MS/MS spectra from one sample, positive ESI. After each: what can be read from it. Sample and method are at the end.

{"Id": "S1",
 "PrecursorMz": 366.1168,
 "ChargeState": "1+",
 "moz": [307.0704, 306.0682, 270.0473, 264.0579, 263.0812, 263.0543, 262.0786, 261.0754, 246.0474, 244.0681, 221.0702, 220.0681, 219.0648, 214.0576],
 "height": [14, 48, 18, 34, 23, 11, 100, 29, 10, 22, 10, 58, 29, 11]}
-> Best ion formula, uncertain: C17H20NO8+. This scan alone may not settle the call. Much of the strong signal is not assigned to this ion. Eluted at 211 s.

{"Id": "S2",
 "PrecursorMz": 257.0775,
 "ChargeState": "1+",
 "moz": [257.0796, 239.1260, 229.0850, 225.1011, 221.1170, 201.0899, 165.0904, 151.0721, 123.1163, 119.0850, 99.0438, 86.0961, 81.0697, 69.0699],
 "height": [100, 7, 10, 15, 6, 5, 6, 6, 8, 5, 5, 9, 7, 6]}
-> By mass alone: 119.0850 C9H11+, 99.0438 C5H7O2+, 81.0697 C6H9+, 69.0699 C5H9+. No formula scored well. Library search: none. Eluted at 203 s.

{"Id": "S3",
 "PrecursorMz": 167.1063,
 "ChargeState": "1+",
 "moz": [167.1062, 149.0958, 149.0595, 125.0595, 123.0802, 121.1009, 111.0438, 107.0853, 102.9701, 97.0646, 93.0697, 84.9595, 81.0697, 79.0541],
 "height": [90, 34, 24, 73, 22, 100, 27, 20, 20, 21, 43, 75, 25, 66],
 "ann": ["C10H15O2+ precursor", "C10H13O+", "", "C7H9O2+", "C8H11O+", "", "C6H7O2+", "C8H11+", "", "C6H9O+", "C7H9+", "", "C6H9+", "C6H7+"]}
-> Likely formula C10H14O2 ([M+H]+, ion C10H15O2+). Estimated probability 0.76. Eluted at 205 s.
Chance of each structure for C10H14O2 [M+H]+: Perillic acid, C=C(C)C1CC=C(C(=O)O)CC1, p=0.20 | myrtenic acid, CC1(C)C2CC=C(C(=O)O)C1C2, p=0.06 | something else, p=0.74

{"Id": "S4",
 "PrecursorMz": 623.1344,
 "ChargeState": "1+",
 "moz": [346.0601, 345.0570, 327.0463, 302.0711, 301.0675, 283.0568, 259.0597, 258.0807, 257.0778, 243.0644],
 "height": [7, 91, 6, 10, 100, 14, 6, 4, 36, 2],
 "ann": ["", "C15H14NaO8+", "C15H12NaO7+", "", "C14H14NaO6+", "C14H12NaO5+", "C14H11O5+", "", "C13H14NaO4+", ""]}
-> Best ion formula, uncertain: C29H28NaO14+. Another ion of the same compound would help confirm this. Estimated probability 0.79. Eluted at 214 s.

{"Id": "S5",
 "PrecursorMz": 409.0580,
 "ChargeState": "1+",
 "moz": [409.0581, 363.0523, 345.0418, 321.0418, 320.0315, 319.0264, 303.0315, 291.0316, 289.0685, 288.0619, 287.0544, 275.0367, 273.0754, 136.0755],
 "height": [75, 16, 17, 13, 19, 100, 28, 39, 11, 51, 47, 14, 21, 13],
 "ann": ["C18H17O9S+ precursor", "C17H15O7S+", "C17H13O6S+", "C15H13O6S+", "", "C15H11O6S+", "C15H11O5S+", "C14H11O5S+", "", "C15H12O6+•", "C15H11O6+", "C14H11O4S+", "C15H13O5+", ""]}
-> Likely formula C18H16O9S ([M+H]+, ion C18H17O9S+). Estimated probability 0.87. Eluted at 208 s.

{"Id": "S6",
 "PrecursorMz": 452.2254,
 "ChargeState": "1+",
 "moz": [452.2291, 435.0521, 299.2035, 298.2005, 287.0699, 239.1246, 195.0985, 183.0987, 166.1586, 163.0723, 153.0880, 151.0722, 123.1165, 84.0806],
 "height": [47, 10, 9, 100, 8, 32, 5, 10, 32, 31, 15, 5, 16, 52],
 "ann": ["C21H35NNaO8+ precursor", "", "", "C16H28NO4+", "", "C11H20NaO4+", "C9H16NaO3+", "C8H16NaO3+", "C11H20N+", "C8H12NaO2+", "C7H14NaO2+", "C7H12NaO2+", "C9H15+", "C5H10N+"]}
-> Likely formula C21H35NO8 ([M+Na]+, ion C21H35NNaO8+). This scan alone may not settle the call. Estimated probability 0.72. Eluted at 203 s.
Chance of each structure for C21H35NO8 [M+Na]+: COC(=O)CCC(=O)OCCN1C(C)(C)CC(OC(=O)CCC(=O)OC)CC1(C)C, p=0.37 | something else, p=0.63

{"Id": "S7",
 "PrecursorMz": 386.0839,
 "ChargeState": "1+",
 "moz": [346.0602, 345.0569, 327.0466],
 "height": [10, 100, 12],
 "ann": ["", "C15H14NaO8+", "C15H12NaO7+"]}
-> Best ion formula, uncertain: C17H17NNaO8+. Another ion of the same compound would help confirm this. Estimated probability 0.78. Eluted at 213 s.

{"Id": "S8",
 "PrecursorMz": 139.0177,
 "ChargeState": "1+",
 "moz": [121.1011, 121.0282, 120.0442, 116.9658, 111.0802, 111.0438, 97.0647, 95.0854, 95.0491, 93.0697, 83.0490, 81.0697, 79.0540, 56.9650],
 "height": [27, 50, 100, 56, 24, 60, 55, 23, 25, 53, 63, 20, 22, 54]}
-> No formula scored well. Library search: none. Eluted at 206 s.

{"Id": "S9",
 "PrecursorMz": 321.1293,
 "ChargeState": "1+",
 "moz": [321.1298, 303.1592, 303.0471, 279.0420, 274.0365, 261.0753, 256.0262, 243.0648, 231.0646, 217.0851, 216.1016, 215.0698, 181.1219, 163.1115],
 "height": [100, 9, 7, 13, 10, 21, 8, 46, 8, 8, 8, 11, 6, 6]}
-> Best ion formula, uncertain: C15H22NaO6+. Another ion of the same compound would help confirm this. Eluted at 205 s.

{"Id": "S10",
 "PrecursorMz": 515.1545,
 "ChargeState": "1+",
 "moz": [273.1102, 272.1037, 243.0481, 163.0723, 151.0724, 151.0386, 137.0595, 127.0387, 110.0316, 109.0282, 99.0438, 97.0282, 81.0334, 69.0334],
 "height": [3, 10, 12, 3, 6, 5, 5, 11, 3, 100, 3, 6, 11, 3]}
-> By mass alone: 137.0595 C8H9O2+, 127.0387 C6H7O3+, 109.0282 C6H5O2+, 97.0282 C5H5O2+, 81.0334 C5H5O+. No formula scored well. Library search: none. Eluted at 203 s.

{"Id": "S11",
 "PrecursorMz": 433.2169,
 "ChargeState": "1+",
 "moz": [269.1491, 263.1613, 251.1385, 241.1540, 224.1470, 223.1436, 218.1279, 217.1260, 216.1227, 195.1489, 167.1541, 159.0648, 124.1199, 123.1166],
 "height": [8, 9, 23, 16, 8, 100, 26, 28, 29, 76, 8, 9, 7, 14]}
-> By mass alone: 167.1541 C10H19N2+, 159.0648 C7H11O4+, 123.1166 C9H15+. No formula scored well. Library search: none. Eluted at 202 s.

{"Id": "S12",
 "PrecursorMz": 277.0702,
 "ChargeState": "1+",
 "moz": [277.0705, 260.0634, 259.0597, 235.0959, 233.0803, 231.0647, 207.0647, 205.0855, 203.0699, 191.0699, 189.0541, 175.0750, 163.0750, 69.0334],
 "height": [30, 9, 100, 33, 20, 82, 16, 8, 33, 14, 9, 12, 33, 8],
 "ann": ["C14H13O6+ precursor", "", "C14H11O5+", "", "C13H13O4+", "C13H11O4+", "C11H11O4+", "C12H13O3+", "C12H11O3+", "C11H11O3+", "C11H9O3+", "C11H11O2+", "C10H11O2+", "C4H5O+"]}
-> Likely formula C14H12O6 ([M+H]+, ion C14H13O6+). Estimated probability 0.84. Eluted at 205 s.

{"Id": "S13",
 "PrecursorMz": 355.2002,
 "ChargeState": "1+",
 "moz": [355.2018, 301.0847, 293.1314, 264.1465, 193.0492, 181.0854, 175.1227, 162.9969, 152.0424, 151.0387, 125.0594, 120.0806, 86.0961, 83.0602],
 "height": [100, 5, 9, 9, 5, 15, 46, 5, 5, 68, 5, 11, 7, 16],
 "ann": ["C21H27N2O3+ precursor", "", "", "C14H20N2O3+•", "", "C10H13O3+", "C11H15N2+", "", "", "C8H7O3+", "C7H9O2+", "C8H10N+", "C5H12N+", "C4H7N2+"]}
-> Best ion formula, uncertain: C21H27N2O3+. Estimated probability 0.84. Eluted at 204 s.

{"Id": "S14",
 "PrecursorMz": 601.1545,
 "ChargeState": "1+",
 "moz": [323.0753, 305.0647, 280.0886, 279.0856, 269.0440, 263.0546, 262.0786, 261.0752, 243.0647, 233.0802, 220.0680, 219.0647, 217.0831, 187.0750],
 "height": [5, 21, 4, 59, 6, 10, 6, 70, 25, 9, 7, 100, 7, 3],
 "ann": ["C15H15O8+", "C15H13O7+", "", "C14H15O6+", "C15H9O5+", "C13H11O6+", "", "C14H13O5+", "C14H11O4+", "C13H13O4+", "", "C12H11O4+", "", ""]}
-> Best ion formula, uncertain: C29H29O14+. Estimated probability 0.80. Eluted at 213 s.

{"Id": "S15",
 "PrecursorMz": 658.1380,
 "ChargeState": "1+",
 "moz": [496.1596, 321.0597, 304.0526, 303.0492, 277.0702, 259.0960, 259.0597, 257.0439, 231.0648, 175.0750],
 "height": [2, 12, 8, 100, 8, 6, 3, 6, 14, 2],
 "ann": ["", "C15H13O8+", "", "C15H11O7+", "C14H13O6+", "C15H15O4+", "", "C14H9O5+", "C13H11O4+", ""]}
-> Best ion formula, uncertain: C30H28NO16+. Another ion of the same compound would help confirm this. Estimated probability 0.82. Eluted at 210 s.

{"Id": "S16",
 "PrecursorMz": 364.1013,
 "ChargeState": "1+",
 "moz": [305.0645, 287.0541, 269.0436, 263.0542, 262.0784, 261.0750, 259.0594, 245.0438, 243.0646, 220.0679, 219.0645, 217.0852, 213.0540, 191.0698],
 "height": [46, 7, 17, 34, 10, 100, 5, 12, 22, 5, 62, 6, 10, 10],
 "ann": ["C15H13O7+", "C15H11O6+", "C15H9O5+", "C13H11O6+", "", "C14H13O5+", "C14H11O5+", "C13H9O5+", "C14H11O4+", "", "C12H11O4+", "C13H13O3+", "C13H9O3+", "C11H11O3+"]}
-> Best ion formula, uncertain: C17H18NO8+. Estimated probability 0.77. Eluted at 213 s.

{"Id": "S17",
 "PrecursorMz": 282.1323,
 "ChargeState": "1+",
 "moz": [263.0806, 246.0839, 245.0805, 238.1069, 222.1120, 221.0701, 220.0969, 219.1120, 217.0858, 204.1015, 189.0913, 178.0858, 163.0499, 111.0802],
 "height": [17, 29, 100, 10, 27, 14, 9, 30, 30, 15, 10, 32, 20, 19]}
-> Likely calcium adduct ion: CaC8H24N3O5+. Estimated probability 0.59. Eluted at 212 s.

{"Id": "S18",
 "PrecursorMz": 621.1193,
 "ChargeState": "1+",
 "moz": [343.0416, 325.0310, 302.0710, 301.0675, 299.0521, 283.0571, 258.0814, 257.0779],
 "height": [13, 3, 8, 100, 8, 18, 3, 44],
 "ann": ["C15H12NaO8+", "", "", "C14H14NaO6+", "C14H12NaO6+", "C14H12NaO5+", "", "C13H14NaO4+"]}
-> Best ion formula, uncertain: C29H26NaO14+. Another ion of the same compound would help confirm this. Estimated probability 0.72. Eluted at 210 s.

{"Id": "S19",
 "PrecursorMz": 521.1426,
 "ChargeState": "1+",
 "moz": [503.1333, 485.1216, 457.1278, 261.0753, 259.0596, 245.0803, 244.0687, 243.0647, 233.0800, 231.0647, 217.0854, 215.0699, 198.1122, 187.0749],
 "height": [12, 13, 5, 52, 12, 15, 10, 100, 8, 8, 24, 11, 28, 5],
 "ann": ["C28H23O9+", "C28H21O8+", "C27H21O7+", "C14H13O5+", "C14H11O5+", "C14H13O4+", "", "C14H11O4+", "C13H13O4+", "C13H11O4+", "C13H13O3+", "C13H11O3+", "", "C12H11O2+"]}
-> Best ion formula, uncertain: C28H25O10+. Estimated probability 0.81. Eluted at 211 s.

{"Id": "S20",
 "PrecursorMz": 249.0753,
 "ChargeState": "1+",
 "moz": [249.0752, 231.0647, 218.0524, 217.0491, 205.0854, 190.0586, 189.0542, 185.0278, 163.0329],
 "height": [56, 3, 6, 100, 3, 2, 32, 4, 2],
 "ann": ["C13H13O5+ precursor", "", "", "C12H9O4+", "", "", "C11H9O3+", "", ""]}
-> Likely formula C13H12O5 ([M+H]+, ion C13H13O5+). Estimated probability 0.74. Eluted at 206 s.

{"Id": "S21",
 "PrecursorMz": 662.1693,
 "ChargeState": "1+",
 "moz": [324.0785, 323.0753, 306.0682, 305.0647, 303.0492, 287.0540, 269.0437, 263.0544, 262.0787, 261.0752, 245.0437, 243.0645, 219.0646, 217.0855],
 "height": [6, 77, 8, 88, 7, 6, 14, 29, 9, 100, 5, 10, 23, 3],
 "ann": ["", "C15H15O8+", "", "C15H13O7+", "C15H11O7+", "C15H11O6+", "C15H9O5+", "C13H11O6+", "", "C14H13O5+", "C13H9O5+", "C14H11O4+", "C12H11O4+", ""]}
-> Best ion formula, uncertain: C30H32NO16+. Another ion of the same compound would help confirm this. Estimated probability 0.64. Eluted at 213 s.

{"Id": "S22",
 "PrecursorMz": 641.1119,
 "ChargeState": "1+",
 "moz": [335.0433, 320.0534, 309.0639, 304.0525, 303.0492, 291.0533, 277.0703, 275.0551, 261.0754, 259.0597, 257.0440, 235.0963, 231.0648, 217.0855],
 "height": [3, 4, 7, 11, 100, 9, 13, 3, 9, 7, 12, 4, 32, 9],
 "ann": ["", "", "", "", "C15H11O7+", "", "C14H13O6+", "", "C14H13O5+", "C14H11O5+", "C14H9O5+", "", "C13H11O4+", "C13H13O3+"]}
-> Best ion formula, uncertain: C30H25O16+. Estimated probability 0.85. Eluted at 211 s.

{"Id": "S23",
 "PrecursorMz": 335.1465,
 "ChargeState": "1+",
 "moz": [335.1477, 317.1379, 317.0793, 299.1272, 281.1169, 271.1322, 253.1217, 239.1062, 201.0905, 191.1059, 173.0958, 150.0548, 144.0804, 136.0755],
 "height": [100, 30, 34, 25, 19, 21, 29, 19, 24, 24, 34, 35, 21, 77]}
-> By mass alone: 144.0804 C10H10N+, 136.0755 C8H10NO+. Commonly read as 136.0755 (tyrosine immonium), though other structures fit. No formula scored well. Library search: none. Eluted at 207 s.

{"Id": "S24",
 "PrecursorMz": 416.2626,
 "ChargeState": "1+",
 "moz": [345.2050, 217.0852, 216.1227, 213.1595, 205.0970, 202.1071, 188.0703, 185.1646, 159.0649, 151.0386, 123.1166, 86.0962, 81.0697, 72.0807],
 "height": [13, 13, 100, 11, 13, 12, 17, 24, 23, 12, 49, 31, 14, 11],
 "ann": ["C21H29O4+", "C13H13O3+", "C10H18NO4+", "", "", "C9H16NO4+", "C11H10NO2+", "", "C7H11O4+", "C8H7O3+", "C9H15+", "", "C6H9+", ""]}
-> Best ion formula, uncertain: C21H38NO7+. This scan alone may not settle the call. Estimated probability 0.75. Eluted at 209 s.

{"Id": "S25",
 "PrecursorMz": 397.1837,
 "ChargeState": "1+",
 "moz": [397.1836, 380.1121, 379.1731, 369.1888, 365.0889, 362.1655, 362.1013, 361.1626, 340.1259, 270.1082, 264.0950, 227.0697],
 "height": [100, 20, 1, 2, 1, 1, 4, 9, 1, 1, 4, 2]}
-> Best ion formula, uncertain: C20H29O8+. This scan alone may not settle the call. Eluted at 207 s.

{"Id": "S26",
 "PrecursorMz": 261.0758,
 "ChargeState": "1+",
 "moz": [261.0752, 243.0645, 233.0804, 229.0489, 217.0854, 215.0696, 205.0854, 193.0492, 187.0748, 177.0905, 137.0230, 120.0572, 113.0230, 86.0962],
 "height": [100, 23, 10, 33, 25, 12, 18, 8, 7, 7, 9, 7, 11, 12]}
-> Neutral losses: H2O to 243.0645, CH4O to 229.0489, CO2 to 217.0854, CH2O2 to 215.0696. By mass alone: 113.0230 C5H5O3+, 86.0962 C5H12N+. Commonly read as 86.0962 (leucine or isoleucine immonium), though other structures fit. No formula scored well. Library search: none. Eluted at 204 s.

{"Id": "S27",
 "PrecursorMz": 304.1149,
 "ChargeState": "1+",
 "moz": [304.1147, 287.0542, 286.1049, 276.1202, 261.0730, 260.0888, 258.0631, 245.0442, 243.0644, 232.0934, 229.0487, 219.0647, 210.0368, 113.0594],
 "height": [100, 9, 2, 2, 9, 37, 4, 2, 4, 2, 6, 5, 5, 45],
 "ann": ["C14H19NNaO5+ precursor", "", "C14H17NNaO4+", "C13H19NNaO4+", "C12H14NaO5+", "C12H15NNaO4+", "", "", "", "C11H15NNaO3+", "", "C12H11O4+", "C7H9NNaO5+", "C6H9O2+"]}
-> Best ion formula, uncertain: C14H19NNaO5+. Estimated probability 0.85. Eluted at 202 s.

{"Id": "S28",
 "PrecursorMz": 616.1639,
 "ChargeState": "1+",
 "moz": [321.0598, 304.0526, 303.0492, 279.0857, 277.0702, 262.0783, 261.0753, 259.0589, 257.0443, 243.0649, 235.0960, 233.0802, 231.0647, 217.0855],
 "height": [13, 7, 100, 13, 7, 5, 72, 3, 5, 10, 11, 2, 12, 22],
 "ann": ["C15H13O8+", "", "C15H11O7+", "C14H15O6+", "C14H13O6+", "", "C14H13O5+", "", "C14H9O5+", "C14H11O4+", "C13H15O4+", "", "C13H11O4+", "C13H13O3+"]}
-> Likely formula C29H26O14 ([M+NH4]+, ion C29H30NO14+). This scan alone may not settle the call. Estimated probability 0.79. Eluted at 210 s.

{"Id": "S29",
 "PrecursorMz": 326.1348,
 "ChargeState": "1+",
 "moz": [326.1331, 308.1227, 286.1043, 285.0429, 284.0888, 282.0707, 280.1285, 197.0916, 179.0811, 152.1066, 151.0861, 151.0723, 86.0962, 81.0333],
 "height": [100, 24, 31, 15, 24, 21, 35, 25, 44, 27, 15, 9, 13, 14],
 "ann": ["C14H20N3O6+ precursor", "C14H18N3O5+", "", "", "", "C11H12N3O6+", "C13H18N3O4+", "C9H13N2O3+", "C9H11N2O2+", "C9H14NO+", "C8H11N2O+", "", "C5H12N+", "C5H5O+"]}
-> Likely formula C14H19N3O6 ([M+H]+, ion C14H20N3O6+). Likely class: Carboxylic acids and derivatives. Estimated probability 0.74. Eluted at 202 s.

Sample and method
Organism or sample type: Alternaria
Instrument: Q Exactive
Material: fungal culture extract
Method: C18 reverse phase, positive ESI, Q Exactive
Extract: ethyl acetate
Time: 3 weeks
Data set: Chemical and Genetic Fungal Diversity
